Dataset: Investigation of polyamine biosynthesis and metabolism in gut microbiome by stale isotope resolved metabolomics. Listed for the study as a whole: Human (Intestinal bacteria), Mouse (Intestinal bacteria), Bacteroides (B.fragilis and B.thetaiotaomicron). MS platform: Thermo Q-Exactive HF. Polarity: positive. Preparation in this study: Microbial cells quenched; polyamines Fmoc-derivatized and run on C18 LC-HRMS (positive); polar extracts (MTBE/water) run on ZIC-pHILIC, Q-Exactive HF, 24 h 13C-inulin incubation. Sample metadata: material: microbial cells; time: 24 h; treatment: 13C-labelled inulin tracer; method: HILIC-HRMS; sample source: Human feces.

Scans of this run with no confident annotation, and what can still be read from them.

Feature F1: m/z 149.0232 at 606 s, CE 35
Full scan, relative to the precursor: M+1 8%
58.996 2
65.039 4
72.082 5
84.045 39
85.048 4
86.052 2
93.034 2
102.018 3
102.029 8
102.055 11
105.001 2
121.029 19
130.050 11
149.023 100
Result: Ion formula probably C8H5O3+.

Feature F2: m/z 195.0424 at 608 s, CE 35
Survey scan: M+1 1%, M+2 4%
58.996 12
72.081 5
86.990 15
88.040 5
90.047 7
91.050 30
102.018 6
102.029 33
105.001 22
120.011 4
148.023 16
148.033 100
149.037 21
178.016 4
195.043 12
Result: Low-mass fragments fit 88.040 C3H6NO2+, 72.081 C4H10N+. No confident formula. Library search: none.

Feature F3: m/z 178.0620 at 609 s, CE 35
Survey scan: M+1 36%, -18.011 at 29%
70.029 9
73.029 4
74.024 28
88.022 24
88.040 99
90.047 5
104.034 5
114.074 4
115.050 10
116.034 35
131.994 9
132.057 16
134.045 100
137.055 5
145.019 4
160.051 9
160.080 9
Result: Precursor loses CH2O2 to 132.057. Low-mass fragments fit 88.040 C3H6NO2+, 74.024 C2H4NO2+. No confident formula. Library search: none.

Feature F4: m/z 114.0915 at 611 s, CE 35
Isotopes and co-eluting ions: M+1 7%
67.055 1 C5H7+ (loss of CH5NO)
68.050 1 C4H6N+ (loss of C2H6O)
69.071 4 C5H9+ (loss of CH3NO)
70.066 1 C4H8N+ (loss of C2H4O)
79.055 5 C6H7+ (loss of H2O + NH3)
96.045 1
96.081 4 C6H10N+ (loss of H2O)
97.065 1 C6H9O+ (loss of NH3)
114.092 100 C6H12NO+ (precursor)
Result: Likely Caprolactam, OC1=NCCCCC1 (C6H11NO, [M+H]+). Estimated probability 0.71.
Ranked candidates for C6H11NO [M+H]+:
- Caprolactam, OC1=NCCCCC1 0.71
- other 0.29

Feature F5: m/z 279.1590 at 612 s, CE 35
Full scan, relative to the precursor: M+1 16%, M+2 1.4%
57.071 6 C4H9+
149.023 100 C8H5O3+
Result: [M+H]+ of C16H22O4; a weak lead is Dibutyl phthalate, CCCCOC(=O)c1ccccc1C(=O)OCCCC or something close to it. Class: Benzene and substituted derivatives. Estimated probability 0.55.
Ranked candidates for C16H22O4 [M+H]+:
- Dibutyl phthalate, CCCCOC(=O)c1ccccc1C(=O)OCCCC 0.55
- Diisobutyl phthalate, CC(C)COC(=O)c1ccccc1C(=O)OCC(C)C 0.11
- other 0.34

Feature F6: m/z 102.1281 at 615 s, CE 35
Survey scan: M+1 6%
58.066 4 C3H8N+ (loss of C3H8)
72.081 2 C4H10N+ (loss of C2H6)
74.097 13 C4H12N+ (loss of C2H4)
102.128 100 C6H16N+ (precursor)
Result: Likely Triethylamine, CCN(CC)CC (C6H15N, [M+H]+). Class: Organonitrogen compounds. Estimated probability 0.77.
Ranked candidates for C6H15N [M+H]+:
- Triethylamine, CCN(CC)CC 0.77
- other 0.23

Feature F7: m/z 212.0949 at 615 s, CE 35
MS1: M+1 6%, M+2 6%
58.066 2 C3H8N+
59.050 1 C3H7O+
72.081 6 C4H10N+
90.092 12 C4H12NO+
123.011 9 C3H7O3S+ (loss of C4H11NO)
168.069 3 C5H14NO3S+ (loss of C2H4O)
212.095 100 C7H18NO4S+ (precursor)
Result: Composition C7H18NO4S+; not identified further. Class: Organic sulfonic acids and derivatives. Estimated probability 1.00.
Ranked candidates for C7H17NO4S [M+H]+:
- C[N+](C)(CCO)CCCS(=O)(=O)[O-] 0.30
- other 0.70

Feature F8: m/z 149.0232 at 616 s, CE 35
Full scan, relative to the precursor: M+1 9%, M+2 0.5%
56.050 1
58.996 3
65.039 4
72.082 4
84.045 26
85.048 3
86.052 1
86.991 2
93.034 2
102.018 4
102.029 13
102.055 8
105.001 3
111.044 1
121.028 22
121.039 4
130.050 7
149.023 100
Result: Composition C8H5O3+; not identified further.
